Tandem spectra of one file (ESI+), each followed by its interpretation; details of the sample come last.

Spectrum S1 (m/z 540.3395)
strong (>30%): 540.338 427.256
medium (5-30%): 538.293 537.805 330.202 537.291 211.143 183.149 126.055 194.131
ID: Tentative composition C26H46N5O7+. A better scan would help confirm this. Elutes at 2.7 min.

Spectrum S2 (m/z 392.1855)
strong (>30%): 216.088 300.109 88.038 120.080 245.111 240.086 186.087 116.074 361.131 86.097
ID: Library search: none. Formula: undetermined. Low-mass fragments fit 120.080 C8H10N+, 88.038 C3H6NO2+. Often a marker: 120.080 (phenylalanine immonium); isomers are possible. Elutes at 2.3 min.

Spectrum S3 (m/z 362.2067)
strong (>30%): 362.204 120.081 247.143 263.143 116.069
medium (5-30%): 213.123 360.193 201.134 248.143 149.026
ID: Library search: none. Candidate ion formulas, none certain: C19H28N3O4+, score 0.08. Low-mass fragments fit 120.081 C8H10N+. Often a marker: 120.081 (phenylalanine immonium); isomers are possible. Elutes at 2.5 min.

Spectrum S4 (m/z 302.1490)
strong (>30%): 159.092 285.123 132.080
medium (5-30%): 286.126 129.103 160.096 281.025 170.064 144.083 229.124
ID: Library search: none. Formula: undetermined. Mass differences fit NH3 to 285.123. Elutes at 2.4 min.

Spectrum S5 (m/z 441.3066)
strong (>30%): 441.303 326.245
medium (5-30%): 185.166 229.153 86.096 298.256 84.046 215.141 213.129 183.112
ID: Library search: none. Formula: undetermined. Low-mass fragments fit 86.096 C5H12N+. Often a marker: 86.096 (leucine or isoleucine immonium); isomers are possible. Elutes at 2.7 min.

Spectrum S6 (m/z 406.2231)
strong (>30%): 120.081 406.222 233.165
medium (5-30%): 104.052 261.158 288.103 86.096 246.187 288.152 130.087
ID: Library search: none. Formula: undetermined. Low-mass fragments fit 130.087 C6H12NO2+, 120.081 C8H10N+, 86.096 C5H12N+. Often a marker: 120.081 (phenylalanine immonium), 86.096 (leucine or isoleucine immonium); isomers are possible. Elutes at 2.6 min.

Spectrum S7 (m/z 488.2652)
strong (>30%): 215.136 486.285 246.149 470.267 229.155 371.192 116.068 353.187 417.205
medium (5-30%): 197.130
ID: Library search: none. Formula: undetermined. Elutes at 2.3 min.

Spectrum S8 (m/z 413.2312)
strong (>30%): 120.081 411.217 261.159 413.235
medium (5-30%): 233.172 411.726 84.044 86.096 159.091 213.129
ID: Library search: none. Formula: undetermined. Low-mass fragments fit 159.091 C10H11N2+, 120.081 C8H10N+, 86.096 C5H12N+, 84.044 C4H6NO+. Often a marker: 159.091 (tryptophan immonium), 120.081 (phenylalanine immonium), 86.096 (leucine or isoleucine immonium); isomers are possible. Elutes at 2.8 min.

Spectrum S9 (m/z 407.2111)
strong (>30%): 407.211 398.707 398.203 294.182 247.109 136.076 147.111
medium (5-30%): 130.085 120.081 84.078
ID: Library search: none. Formula: undetermined. Low-mass fragments fit 136.076 C8H10NO+, 120.081 C8H10N+. Often a marker: 136.076 (tyrosine immonium), 120.081 (phenylalanine immonium); isomers are possible. Elutes at 2.4 min.

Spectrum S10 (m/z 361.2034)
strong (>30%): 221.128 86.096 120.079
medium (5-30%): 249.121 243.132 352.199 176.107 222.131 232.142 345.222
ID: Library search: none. Formula: undetermined. Low-mass fragments fit 86.096 C5H12N+. Often a marker: 86.096 (leucine or isoleucine immonium); isomers are possible. Elutes at 2.3 min.

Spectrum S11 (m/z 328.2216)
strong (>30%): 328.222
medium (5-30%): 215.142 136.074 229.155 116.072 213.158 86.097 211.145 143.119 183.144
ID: Ion formula C16H30N3O4+; adduct and structure open. A better scan would help confirm this. Elutes at 2.2 min.

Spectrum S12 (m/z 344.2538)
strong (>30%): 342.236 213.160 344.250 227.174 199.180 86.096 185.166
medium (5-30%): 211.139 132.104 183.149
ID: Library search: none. Formula: undetermined. Low-mass fragments fit 86.096 C5H12N+. Often a marker: 86.096 (leucine or isoleucine immonium); isomers are possible. Elutes at 2.8 min.

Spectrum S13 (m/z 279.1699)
strong (>30%): 120.081 [C8H10N+] 279.170 [precursor] 120.012
medium (5-30%): 86.095 233.168 130.085 [C6H12NO2+] 143.115 216.104 159.089 157.075
ID: C15H23N2O3+; most likely C15H22N2O3 as [M+H]+. No structure assigned. Likely class: Carboxylic acids and derivatives. Elutes at 2.3 min.

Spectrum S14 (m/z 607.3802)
strong (>30%): 607.382 [precursor] 213.124 [C10H17N2O3+] 197.129 [C10H17N2O2+] 296.197 [C15H26N3O3+]
medium (5-30%): 169.133 [C9H17N2O+] 395.262 214.126 297.195 [C19H25N2O+] 367.274 [C24H35N2O+] 116.072
ID: Tentatively CC(C)C(NC(=O)C1CCCN1)C(=O)NC(C(=O)NC(C(=O)N1CCCC1C(=O)N1CCCC1C(=O)O)C(C)C)C(C)C or a related isomer (C30H50N6O7, [M+H]+). Likely class: Polypeptides. Elutes at 2.6 min.
Structure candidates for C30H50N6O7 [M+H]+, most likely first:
CC(C)C(NC(=O)C1CCCN1)C(=O)NC(C(=O)NC(C(=O)N1CCCC1C(=O)N1CCCC1C(=O)O)C(C)C)C(C)C (0.62)
CC(C)C(N)C(=O)N1CCCC1C(=O)NC(C(=O)NC(C(=O)N1CCCC1C(=O)N1CCCC1C(=O)O)C(C)C)C(C)C (in silico) (0.04)
not listed (0.34)

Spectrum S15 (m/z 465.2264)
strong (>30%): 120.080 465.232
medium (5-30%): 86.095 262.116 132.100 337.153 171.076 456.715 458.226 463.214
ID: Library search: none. Formula: undetermined. Low-mass fragments fit 171.076 C7H11N2O3+, 120.080 C8H10N+. Often a marker: 120.080 (phenylalanine immonium); isomers are possible. Elutes at 2.7 min.

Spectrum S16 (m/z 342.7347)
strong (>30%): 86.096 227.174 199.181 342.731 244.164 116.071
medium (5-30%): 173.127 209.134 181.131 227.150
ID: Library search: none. Formula: undetermined. Low-mass fragments fit 116.071 C5H10NO2+, 86.096 C5H12N+. Often a marker: 86.096 (leucine or isoleucine immonium); isomers are possible. Elutes at 2.3 min.

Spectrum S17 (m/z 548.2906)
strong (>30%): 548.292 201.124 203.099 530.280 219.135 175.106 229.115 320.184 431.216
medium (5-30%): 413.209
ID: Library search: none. Formula: undetermined. Mass differences fit H2O to 530.280. Elutes at 2.3 min.

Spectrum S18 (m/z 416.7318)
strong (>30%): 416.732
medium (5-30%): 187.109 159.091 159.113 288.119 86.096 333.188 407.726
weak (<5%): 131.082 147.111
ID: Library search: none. Formula: undetermined. Low-mass fragments fit 159.091 C10H11N2+, 86.096 C5H12N+. Often a marker: 159.091 (tryptophan immonium), 86.096 (leucine or isoleucine immonium); isomers are possible. Elutes at 2.6 min.

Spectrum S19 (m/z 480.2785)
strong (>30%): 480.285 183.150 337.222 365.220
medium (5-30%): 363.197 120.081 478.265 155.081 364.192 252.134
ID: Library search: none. Formula: undetermined. Low-mass fragments fit 155.081 C7H11N2O2+, 120.081 C8H10N+. Often a marker: 120.081 (phenylalanine immonium); isomers are possible. Elutes at 2.5 min.

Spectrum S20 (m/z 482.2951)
strong (>30%): 482.297 [precursor]
medium (5-30%): 183.149 [C10H19N2O+] 155.082 [C7H11N2O2+] 139.085 [C5H9N5+•] 367.235 339.242 [C22H31N2O+] 86.095 [C5H12N+] 237.126 127.084 240.170 [C12H22N3O2+]
ID: C23H40N5O6+; most likely C23H39N5O6 as [M+H]+. No structure assigned. A better scan would help confirm this. Elutes at 2.4 min.

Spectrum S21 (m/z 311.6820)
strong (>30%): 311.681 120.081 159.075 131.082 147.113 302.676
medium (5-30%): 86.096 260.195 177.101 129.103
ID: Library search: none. Formula: undetermined. Low-mass fragments fit 86.096 C5H12N+. Often a marker: 86.096 (leucine or isoleucine immonium); isomers are possible. Elutes at 2.2 min.

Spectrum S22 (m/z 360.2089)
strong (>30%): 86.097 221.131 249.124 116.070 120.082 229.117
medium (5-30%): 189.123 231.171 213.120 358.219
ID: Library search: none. Formula: undetermined. Low-mass fragments fit 116.070 C5H10NO2+, 86.097 C5H12N+. Often a marker: 86.097 (leucine or isoleucine immonium); isomers are possible. Elutes at 2.2 min.

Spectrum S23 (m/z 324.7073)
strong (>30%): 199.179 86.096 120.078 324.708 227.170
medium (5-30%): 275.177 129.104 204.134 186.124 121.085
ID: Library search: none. Formula: undetermined. Low-mass fragments fit 86.096 C5H12N+. Often a marker: 86.096 (leucine or isoleucine immonium); isomers are possible. Elutes at 2.5 min.

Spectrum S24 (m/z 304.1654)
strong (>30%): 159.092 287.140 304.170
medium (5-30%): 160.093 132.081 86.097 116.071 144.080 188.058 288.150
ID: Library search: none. Formula: undetermined. Low-mass fragments fit 159.092 C10H11N2+, 144.080 C10H10N+, 116.071 C5H10NO2+. Often a marker: 159.092 (tryptophan immonium); isomers are possible. Elutes at 2.2 min.

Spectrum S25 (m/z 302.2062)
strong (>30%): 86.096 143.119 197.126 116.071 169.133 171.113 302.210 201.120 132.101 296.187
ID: Ion formula C14H28N3O4+; adduct and structure open. A better scan would help confirm this. Elutes at 2.6 min.

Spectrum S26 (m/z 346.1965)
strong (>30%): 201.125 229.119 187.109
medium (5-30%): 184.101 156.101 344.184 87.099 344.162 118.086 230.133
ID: Tentative composition C15H28N3O6+. A better scan would help confirm this. Elutes at 2.2 min.

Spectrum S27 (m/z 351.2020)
strong (>30%): 123.055 [C6H7N2O+] 236.138 [C12H18N3O2+] 351.203 [precursor] 86.098
medium (5-30%): 120.080 [C8H10N+] 207.113 193.103 237.147 136.082 208.116
ID: C17H27N4O4+; most likely C17H26N4O4 as [M+H]+. No structure assigned. A better scan would help confirm this. Elutes at 2.3 min.

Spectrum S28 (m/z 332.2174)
strong (>30%): 173.128 [C8H17N2O2+] 201.124 [C9H17N2O3+]
medium (5-30%): 221.091 132.101 [C6H14NO2+] 332.213 86.097 [C5H12N+] 175.089 227.173 202.132 245.113 [C10H17N2O5+]
ID: C15H30N3O5+; most likely C15H29N3O5 as [M+H]+. No structure assigned. Likely class: Carboxylic acids and derivatives. Elutes at 2.6 min.
Structure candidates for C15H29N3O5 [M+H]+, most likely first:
Ser-Leu-Leu, CC(C)CC(NC(=O)C(CC(C)C)NC(=O)C(N)CO)C(=O)O (0.22)
Ser-Ile-Ile, CCC(C)C(NC(=O)C(NC(=O)C(N)CO)C(C)CC)C(=O)O (0.12)
Ser-Ile-Leu, CCC(C)C(NC(=O)C(N)CO)C(=O)NC(CC(C)C)C(=O)O (0.10)
Ser-Leu-Ile, CCC(C)C(NC(=O)C(CC(C)C)NC(=O)C(N)CO)C(=O)O (0.06)
Thr-Val-Leu, CC(C)CC(NC(=O)C(NC(=O)C(N)C(C)O)C(C)C)C(=O)O (0.05)
not listed (0.45)

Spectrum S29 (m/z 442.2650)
strong (>30%): 327.205 [C18H25N5O+•] 442.264 [precursor] 86.096 [C5H12N+] 201.125 [C12H15N3+•]
medium (5-30%): 214.118 [C9H16N3O3+] 186.125 229.152 213.123 [C10H17N2O3+] 299.210 [C19H27N2O+] 116.069
ID: Tentative composition C20H36N5O6+. Elutes at 2.6 min.

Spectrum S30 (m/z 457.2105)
strong (>30%): 229.155 457.213 [precursor] 326.117 [C14H20N3O4S+] 229.066 [C12H11N3S+•] 153.066 [C7H9N2O2+] 341.225 [C18H33N2O2S+]
medium (5-30%): 120.080 [C8H10N+] 228.134 [C10H18N3O3+] 455.240 200.140
ID: Tentative composition C20H33N4O6S+. This ion alone may not settle the call. Elutes at 2.8 min.

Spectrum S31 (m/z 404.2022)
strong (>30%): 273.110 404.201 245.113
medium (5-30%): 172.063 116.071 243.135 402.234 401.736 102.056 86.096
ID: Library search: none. Candidate ion formulas, none certain: C17H30N3O8+, score 0.35. Low-mass fragments fit 86.096 C5H12N+. Elutes at 2.2 min.

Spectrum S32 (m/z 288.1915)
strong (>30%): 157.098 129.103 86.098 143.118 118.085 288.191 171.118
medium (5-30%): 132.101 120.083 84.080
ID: Ion formula C13H26N3O4+; adduct and structure open. A better scan would help confirm this. Elutes at 2.2 min.

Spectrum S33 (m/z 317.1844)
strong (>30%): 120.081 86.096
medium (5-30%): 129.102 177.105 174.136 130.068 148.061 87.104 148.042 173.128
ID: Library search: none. Formula: undetermined. Low-mass fragments fit 148.061 C6H6N5+, 129.102 C6H13N2O+, 120.081 C8H10N+, 86.096 C5H12N+. Often a marker: 120.081 (phenylalanine immonium), 86.096 (leucine or isoleucine immonium); isomers are possible. Elutes at 2.2 min.

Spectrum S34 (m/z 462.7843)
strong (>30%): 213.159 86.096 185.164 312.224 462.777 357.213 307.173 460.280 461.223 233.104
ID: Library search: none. Formula: undetermined. Low-mass fragments fit 86.096 C5H12N+. Often a marker: 86.096 (leucine or isoleucine immonium); isomers are possible. Elutes at 2.5 min.

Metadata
Organism: Mus musculus
Mass spectrometer: maXis
Preparation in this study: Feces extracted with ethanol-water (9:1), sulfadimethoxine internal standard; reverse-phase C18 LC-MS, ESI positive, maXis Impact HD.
Sample metadata: antibiotics: none; material: feces; extract: ethanol-water (9:1); treatment: high-fat diet; health: HCC; time: 11 months; method: reverse phase C18, ESI positive, maXis Impact HD; strain: C57Bl/6
Data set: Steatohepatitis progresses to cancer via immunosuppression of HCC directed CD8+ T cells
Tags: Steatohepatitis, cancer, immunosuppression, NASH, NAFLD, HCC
